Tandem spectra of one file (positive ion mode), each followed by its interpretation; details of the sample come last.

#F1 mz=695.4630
135.116; 12 C10H15+
183.041; 18
239.236; 9 C16H31O+
261.222; 13 C18H29O+
313.276; 9
337.276; 10
573.489; 100 C35H66NaO4+ loss of C2H3O4P
574.492; 24
575.499; 22 C35H68NaO4+ loss of C2HO4P
576.508; 10
597.484; 23 C37H66NaO4+ loss of H3PO4
599.502; 30 C37H68NaO4+ loss of HO4P
601.518; 12
695.462; 10 C37H69NaO8P+ precursor
Best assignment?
Tentative composition C37H69NaO8P+. This spectrum alone may not be enough to confirm it. (p = 0.76). Elutes at 10.0 min.

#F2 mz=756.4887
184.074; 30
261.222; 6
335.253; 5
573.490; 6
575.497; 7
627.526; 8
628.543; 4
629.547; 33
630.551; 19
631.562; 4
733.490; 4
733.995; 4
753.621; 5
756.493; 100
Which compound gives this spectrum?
Unknown. Elutes at 10.3 min.

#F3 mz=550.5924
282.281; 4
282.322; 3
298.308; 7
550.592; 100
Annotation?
Composition C37H76NO+; not identified further. This scan alone may not settle the call. Elutes at 11.0 min.

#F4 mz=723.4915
148.997; 100 C2H7NaO4P+
467.256; 6 C23H41NaO6P+
575.503; 23
576.506; 9
577.520; 15
595.463; 8
596.466; 10
597.484; 42
598.490; 16
599.501; 24 C37H68NaO4+ loss of C2H5O4P
600.503; 8
601.513; 9 C37H70NaO4+ loss of C2H3O4P
721.471; 19
723.493; 41 C39H73NaO8P+ precursor
What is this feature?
[M+Na]+ of C39H73O8P; a weak lead is CCCCCC=CCC=CCCCCCCCC(=O)OCC(COP(=O)(O)OCC)OC(=O)CCCCCCCCCCCCCCC or something close to it. This scan alone may not settle the call. (p = 0.51). Elutes at 11.5 min.
Candidates for C39H73O8P [M+Na]+, with the chance of each: 30% 1-palmitoyl-2-linoleoyl-glycero-3-phosphoethanol, CCCCCC=CCC=CCCCCCCCC(=O)OC(COC(=O)CCCCCCCCCCCCCCC)COP(=O)(O)OCC; 16% CCCCCC=CCC=CCCCCCCCC(=O)OCC(COP(=O)(O)OCC)OC(=O)CCCCCCCCCCCCCCC; 4% CCCCCC=CCC=CCCCCCCCC(=O)OC(COC(=O)C(C)CCCCCCCCCCCCC)COP(=O)(O)OCC; 50% something else

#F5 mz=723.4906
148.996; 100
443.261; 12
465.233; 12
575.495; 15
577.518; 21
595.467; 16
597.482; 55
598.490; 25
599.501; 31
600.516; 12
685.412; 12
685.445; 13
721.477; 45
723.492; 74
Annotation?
Composition C39H73NaO8P+; not identified further. This scan alone may not settle the call. Elutes at 12.8 min.

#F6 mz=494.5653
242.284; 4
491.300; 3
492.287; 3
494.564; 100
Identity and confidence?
Composition C34H72N+; not identified further. Elutes at 12.9 min.

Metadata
Mass spectrometer: maXis
Run type: blank
Method: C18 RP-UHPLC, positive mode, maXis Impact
Title: GFOP - Food - Plate12 fruit vegetable
Keywords: Global FoodOmics, food, fruit, vegetable, GFOP, metabolome
